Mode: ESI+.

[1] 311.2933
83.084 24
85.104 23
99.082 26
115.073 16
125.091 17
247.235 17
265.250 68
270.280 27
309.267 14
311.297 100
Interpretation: Losses from the precursor: C2H6O to 265.250. Fragments with one fitting formula: 83.084 C6H11+. Eluted at 617 s.

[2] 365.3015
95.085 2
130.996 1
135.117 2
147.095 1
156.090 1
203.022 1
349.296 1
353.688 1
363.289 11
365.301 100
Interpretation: Tentative composition C21H42NaO3+. This scan alone may not settle the call. Eluted at 617 s.

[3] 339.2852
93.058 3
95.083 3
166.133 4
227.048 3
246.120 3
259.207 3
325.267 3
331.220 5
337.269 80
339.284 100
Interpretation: Ranked ion formulas (unconfirmed): C21H39O3+ (30% of fragment height). Eluted at 618 s.

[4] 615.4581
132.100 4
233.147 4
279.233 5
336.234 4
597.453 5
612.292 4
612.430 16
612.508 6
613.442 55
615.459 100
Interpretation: Tentative composition C36H64NaO6+. This scan alone may not settle the call. Eluted at 618 s.

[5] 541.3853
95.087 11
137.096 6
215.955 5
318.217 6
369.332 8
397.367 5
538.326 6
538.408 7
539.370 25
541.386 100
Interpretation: Fragments with one fitting formula: 137.096 C9H13O+. Eluted at 618 s.

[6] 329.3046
83.090 13
97.101 21 C7H13+
135.114 18
149.134 17
163.153 10
247.237 27
265.253 36 C18H33O+ (loss of C2H8O2)
266.254 11
311.293 100 C20H39O2+ (loss of H2O)
312.293 23
Interpretation: Ion C20H41O3+, likely [M+H]+ of C20H40O3; structure open. This scan alone may not settle the call. Confidence 0.83. Eluted at 619 s.
Ranked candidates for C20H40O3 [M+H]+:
Glycol stearate, CCCCCCCCCCCCCCCCCC(=O)OCCO 0.06
omega-hydroxy-3,7,11,15-tetramethyl-hexadecanoate, CC(CO)CCCC(C)CCCC(C)CCCC(C)CC(=O)O 0.05
3-hydroxyeicosanoate, CCCCCCCCCCCCCCCCCC(O)CC(=O)O 0.05
15-hydroxyicosanoic acid, CCCCCC(O)CCCCCCCCCCCCCC(=O)O 0.03
not listed 0.81

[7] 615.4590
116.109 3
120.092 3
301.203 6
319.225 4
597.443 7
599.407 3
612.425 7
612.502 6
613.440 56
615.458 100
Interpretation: Tentative composition C36H64NaO6+. This scan alone may not settle the call. Eluted at 619 s.

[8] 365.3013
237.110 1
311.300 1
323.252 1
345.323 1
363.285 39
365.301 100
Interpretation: Ion formula C21H42NaO3+; adduct and structure open. This ion alone may not settle the call. Eluted at 620 s.

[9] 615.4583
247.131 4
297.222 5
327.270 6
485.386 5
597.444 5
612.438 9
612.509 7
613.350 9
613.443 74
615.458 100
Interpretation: Tentative composition C36H64NaO6+. This scan alone may not settle the call. Eluted at 620 s.

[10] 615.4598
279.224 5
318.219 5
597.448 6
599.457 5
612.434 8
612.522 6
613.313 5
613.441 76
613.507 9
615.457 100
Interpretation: Tentative composition C36H64NaO6+. This scan alone may not settle the call. Eluted at 621 s.

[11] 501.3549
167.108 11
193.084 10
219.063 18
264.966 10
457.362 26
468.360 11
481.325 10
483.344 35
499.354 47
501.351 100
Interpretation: Tentative composition C31H49O5+. This scan alone may not settle the call. Eluted at 622 s.

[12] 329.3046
81.072 12
93.068 14 C7H9+
101.061 12
125.097 18
137.136 16
149.131 20 C11H17+
247.240 44 C18H31+ (loss of C2H10O3)
265.251 62 C18H33O+ (loss of C2H8O2)
311.293 100 C20H39O2+ (loss of H2O)
312.294 31
Interpretation: Ion C20H41O3+, likely [M+H]+ of C20H40O3; structure open. This scan alone may not settle the call. Confidence 0.77. Eluted at 622 s.
Ranked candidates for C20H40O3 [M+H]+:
omega-hydroxy-3,7,11,15-tetramethyl-hexadecanoate, CC(CO)CCCC(C)CCCC(C)CCCC(C)CC(=O)O 0.18
Glycol stearate, CCCCCCCCCCCCCCCCCC(=O)OCCO 0.12
not listed 0.70

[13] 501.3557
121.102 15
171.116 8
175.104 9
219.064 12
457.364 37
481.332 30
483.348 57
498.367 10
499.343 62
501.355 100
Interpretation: Tentative composition C31H49O5+. This scan alone may not settle the call. Eluted at 623 s.

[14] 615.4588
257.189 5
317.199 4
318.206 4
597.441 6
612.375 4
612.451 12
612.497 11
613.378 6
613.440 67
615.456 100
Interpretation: Tentative composition C36H64NaO6+. This scan alone may not settle the call. Eluted at 623 s.

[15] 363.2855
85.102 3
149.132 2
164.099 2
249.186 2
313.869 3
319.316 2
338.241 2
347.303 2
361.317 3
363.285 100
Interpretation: Tentative composition C21H40NaO3+. This ion alone may not settle the call. Eluted at 624 s.

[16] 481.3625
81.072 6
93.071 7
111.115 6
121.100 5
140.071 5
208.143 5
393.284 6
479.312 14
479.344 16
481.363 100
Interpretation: Fragments with one fitting formula: 111.115 C8H15+, 93.071 C7H9+. Eluted at 625 s.

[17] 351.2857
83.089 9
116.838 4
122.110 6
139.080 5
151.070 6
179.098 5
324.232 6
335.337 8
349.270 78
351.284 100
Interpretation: Ion formula C20H40NaO3+; adduct and structure open. This ion alone may not settle the call. Eluted at 625 s.

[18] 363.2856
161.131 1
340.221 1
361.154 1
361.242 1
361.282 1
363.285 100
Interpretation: Tentative composition C21H40NaO3+. This ion alone may not settle the call. Eluted at 626 s.

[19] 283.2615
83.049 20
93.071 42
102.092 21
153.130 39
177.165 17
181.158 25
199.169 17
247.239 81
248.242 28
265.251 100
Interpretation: Ion formula C18H35O2+; adduct and structure open. Eluted at 626 s.

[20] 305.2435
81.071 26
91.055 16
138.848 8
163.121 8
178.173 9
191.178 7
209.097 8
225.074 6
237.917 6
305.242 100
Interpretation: Unassigned. Eluted at 626 s.

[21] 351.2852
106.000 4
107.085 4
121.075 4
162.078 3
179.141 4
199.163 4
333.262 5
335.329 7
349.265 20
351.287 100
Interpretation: Ion formula C20H40NaO3+; adduct and structure open. This ion alone may not settle the call. Eluted at 627 s.

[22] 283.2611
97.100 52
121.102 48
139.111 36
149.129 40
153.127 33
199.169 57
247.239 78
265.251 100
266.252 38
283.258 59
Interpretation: Losses from the precursor: H2O to 265.251, 2 H2O to 247.239. Fragments with one fitting formula: 97.100 C7H13+. Eluted at 627 s.

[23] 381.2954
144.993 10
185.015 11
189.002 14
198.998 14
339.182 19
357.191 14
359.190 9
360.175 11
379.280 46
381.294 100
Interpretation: Tentative composition C21H42NaO4+. This scan alone may not settle the call. Eluted at 628 s.

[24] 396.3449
86.097 28 C5H12N+
107.094 7
132.101 100 C6H14NO2+
147.118 9 C11H15+
277.172 7
350.341 16 C23H44NO+ (loss of CH2O2)
372.245 7
378.345 7
394.330 14
396.347 72 C24H46NO3+ (precursor)
Interpretation: Ion C24H46NO3+, likely [M+H]+ of C24H45NO3; structure open. Class: Carboxylic acids and derivatives. Confidence 0.89. Eluted at 628 s.

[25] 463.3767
163.073 12
165.090 100 C10H13O2+
205.121 13 C13H17O2+
427.354 68 C29H47O2+ (loss of 2 H2O)
428.357 14
443.353 34
445.367 52 C29H49O3+ (loss of H2O)
446.377 12
461.362 31
463.370 33
Interpretation: Tentative composition C29H51O4+. Confidence 0.87. Eluted at 628 s.

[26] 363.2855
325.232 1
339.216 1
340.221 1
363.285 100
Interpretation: Tentative composition C21H40NaO3+. This ion alone may not settle the call. Eluted at 628 s.

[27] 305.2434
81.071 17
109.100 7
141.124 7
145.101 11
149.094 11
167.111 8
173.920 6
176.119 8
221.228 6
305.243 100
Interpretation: Tentative composition C20H33O2+. This scan alone may not settle the call. Eluted at 629 s.

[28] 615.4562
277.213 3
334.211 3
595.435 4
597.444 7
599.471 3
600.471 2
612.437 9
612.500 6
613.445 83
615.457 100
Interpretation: Tentative composition C36H64NaO6+. This scan alone may not settle the call. Eluted at 629 s.

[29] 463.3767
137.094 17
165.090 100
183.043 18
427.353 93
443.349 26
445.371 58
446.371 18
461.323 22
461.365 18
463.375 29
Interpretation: Tentative composition C29H51O4+. Eluted at 629 s.

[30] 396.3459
85.107 7
86.097 56 C5H12N+
105.069 4 C8H9+
132.101 100 C6H14NO2+
133.099 14
155.105 5 C9H15O2+
165.122 5
350.338 6 C23H44NO+ (loss of CH2O2)
378.340 7
394.325 6
Interpretation: Tentatively the lipid FA 18:1 amide of leucine (C24H45NO3, [M+H]+). This scan alone may not settle the call. Confidence 0.54. Eluted at 629 s.

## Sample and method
Organism or sample type: Mus musculus
Acquired on: maXis
Health: FVB, NASH driven HCC
Antibiotics: none
Strain: C57Bl/6
Method: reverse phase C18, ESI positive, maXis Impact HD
Extract: ethanol-water (9:1)
Material: feces
Treatment: high-fat diet
Time: 5 months
Data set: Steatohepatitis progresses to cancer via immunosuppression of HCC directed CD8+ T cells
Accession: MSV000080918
